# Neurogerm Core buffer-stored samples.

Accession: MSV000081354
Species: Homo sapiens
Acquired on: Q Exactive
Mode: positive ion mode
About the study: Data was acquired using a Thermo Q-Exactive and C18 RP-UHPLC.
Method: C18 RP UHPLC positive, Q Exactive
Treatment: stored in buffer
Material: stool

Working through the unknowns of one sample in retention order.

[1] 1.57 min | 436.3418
57.0703 11 C4H9+
71.0858 20 C5H11+
89.0598 2
138.0838 2
149.0233 100 C8H5O3+
150.0272 6
167.0338 21 C8H7O4+
Likely formula C26H42O4 ([M+NH4]+, ion C26H46NO4+). Estimated probability 0.92.
Possible structures for C26H42O4 [M+NH4]+ (probability): Dinonyl phthalate, CCCCCCCCCOC(=O)c1ccccc1C(=O)OCCCCCCCCC (11%); Octyl decyl phthalate, CCCCCCCCCCOC(=O)c1ccccc1C(=O)OCCCCCCCC (5%); 1-O-heptyl 2-O-undecyl benzene-1,2-dicarboxylate, CCCCCCCCCCCOC(=O)c1ccccc1C(=O)OCCCCCCC (4%); bis(2-ethylheptyl) benzene-1,2-dicarboxylate, CCCCCC(CC)COC(=O)c1ccccc1C(=O)OCC(CC)CCCCC (3%); none of these (77%)

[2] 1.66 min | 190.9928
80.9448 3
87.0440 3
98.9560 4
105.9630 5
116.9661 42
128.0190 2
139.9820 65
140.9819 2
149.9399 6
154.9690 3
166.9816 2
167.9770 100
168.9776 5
Likely inorganic or metal-containing ion. Estimated probability 0.80.

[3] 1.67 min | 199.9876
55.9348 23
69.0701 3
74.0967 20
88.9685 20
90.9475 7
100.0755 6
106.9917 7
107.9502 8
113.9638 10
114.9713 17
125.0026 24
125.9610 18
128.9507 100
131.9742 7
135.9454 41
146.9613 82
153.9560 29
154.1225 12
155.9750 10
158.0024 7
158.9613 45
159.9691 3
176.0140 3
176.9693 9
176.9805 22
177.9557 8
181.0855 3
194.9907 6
Likely inorganic or metal-containing ion. Estimated probability 0.80.

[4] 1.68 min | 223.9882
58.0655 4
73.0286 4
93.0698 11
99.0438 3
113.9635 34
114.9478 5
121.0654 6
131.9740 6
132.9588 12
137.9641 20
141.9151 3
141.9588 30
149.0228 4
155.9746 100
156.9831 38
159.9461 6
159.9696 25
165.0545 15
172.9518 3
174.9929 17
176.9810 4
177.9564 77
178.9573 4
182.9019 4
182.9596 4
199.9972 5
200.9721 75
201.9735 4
Likely inorganic or metal-containing ion. Estimated probability 0.80.

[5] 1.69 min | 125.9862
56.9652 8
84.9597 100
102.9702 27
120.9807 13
Reads as calcium adduct ion (CaC3H4NO2+). Estimated probability 0.65.

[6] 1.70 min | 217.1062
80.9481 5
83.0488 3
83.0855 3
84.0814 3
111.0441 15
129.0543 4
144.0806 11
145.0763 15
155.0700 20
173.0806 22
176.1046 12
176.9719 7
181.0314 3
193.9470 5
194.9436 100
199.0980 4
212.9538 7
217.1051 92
Small ions: 155.0700 C8H11O3+, 144.0806 C10H10N+, 111.0441 C6H7O2+.

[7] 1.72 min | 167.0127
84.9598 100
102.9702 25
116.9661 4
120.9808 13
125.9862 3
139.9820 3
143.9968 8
Likely inorganic or metal-containing ion. Estimated probability 0.80.

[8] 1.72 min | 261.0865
57.0703 11
71.0081 3
71.0857 2
74.0238 5 C2H4NO2+ (C11H9NO2 lost)
84.9596 4
142.0643 2
145.0760 25 C9H9N2+ (C4H4O4 lost)
149.0230 19 C8H5O3+ (C5H8N2O lost)
153.9957 3
170.0601 52 C11H8NO+ (C2H5NO3 lost)
188.0705 100 C11H10NO2+ (C2H3NO2 lost)
205.1231 4
237.9081 10
255.9186 3
[M+H]+ of C13H12N2O4, probably O=C(O)C1Cc2c([nH]c3ccccc23)C(C(=O)O)N1. Estimated probability 0.72.
Possible structures for C13H12N2O4 [M+H]+ (probability): O=C(O)C1Cc2c([nH]c3ccccc23)C(C(=O)O)N1 (72%); none of these (28%)

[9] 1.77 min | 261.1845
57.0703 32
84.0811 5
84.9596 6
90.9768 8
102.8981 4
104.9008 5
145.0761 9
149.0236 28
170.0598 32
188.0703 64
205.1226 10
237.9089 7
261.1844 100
Losses from the precursor: C4H8 to 205.1226. Small ions: 84.0811 C5H10N+, 57.0703 C4H9+.

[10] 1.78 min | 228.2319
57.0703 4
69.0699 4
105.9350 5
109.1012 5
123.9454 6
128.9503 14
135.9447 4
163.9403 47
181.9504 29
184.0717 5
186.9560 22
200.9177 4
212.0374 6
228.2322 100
Likely inorganic or metal-containing ion. Estimated probability 0.80.

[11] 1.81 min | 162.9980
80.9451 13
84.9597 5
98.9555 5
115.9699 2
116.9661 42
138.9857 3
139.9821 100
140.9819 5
Likely inorganic or metal-containing ion. Estimated probability 0.80.

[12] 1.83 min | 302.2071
58.0390 2
69.0702 4
72.0811 6 C4H10N+
84.0811 4
84.9601 4
86.0964 84 C5H12N+
87.0998 4
129.1023 4 C6H13N2O+ (C8H15NO3 lost)
139.9191 3
157.1336 100 C8H17N2O+ (C6H11NO3 lost)
185.1288 23 C9H17N2O2+ (C5H11NO2 lost)
261.1844 3
[M+H]+ of C14H27N3O4; a weak lead is Ala-Ile-Val, CCC(C)C(NC(=O)C(C)N)C(=O)NC(C(=O)O)C(C)C or something close to it. Estimated probability 0.58.
Possible structures for C14H27N3O4 [M+H]+ (probability): Ala-Ile-Val, CCC(C)C(NC(=O)C(C)N)C(=O)NC(C(=O)O)C(C)C (58%); Ala-Leu-Val, CC(C)CC(NC(=O)C(C)N)C(=O)NC(C(=O)O)C(C)C (6%); none of these (36%)

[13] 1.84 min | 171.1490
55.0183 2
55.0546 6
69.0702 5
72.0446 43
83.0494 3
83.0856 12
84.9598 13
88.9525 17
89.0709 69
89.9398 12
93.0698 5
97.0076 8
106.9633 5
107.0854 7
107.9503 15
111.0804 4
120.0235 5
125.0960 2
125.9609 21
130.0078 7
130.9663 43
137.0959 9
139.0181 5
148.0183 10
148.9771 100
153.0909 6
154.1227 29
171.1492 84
Ion formula probably C9H19N2O+.

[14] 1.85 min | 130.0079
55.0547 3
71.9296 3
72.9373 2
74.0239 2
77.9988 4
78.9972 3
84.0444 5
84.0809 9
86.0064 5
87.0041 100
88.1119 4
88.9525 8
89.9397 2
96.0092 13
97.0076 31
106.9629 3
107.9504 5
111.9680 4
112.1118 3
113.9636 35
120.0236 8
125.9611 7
Not annotated.

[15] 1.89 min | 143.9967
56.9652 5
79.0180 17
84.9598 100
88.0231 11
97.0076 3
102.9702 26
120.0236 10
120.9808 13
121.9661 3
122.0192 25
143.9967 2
Likely inorganic or metal-containing ion. A better scan would help confirm this. Estimated probability 0.78.
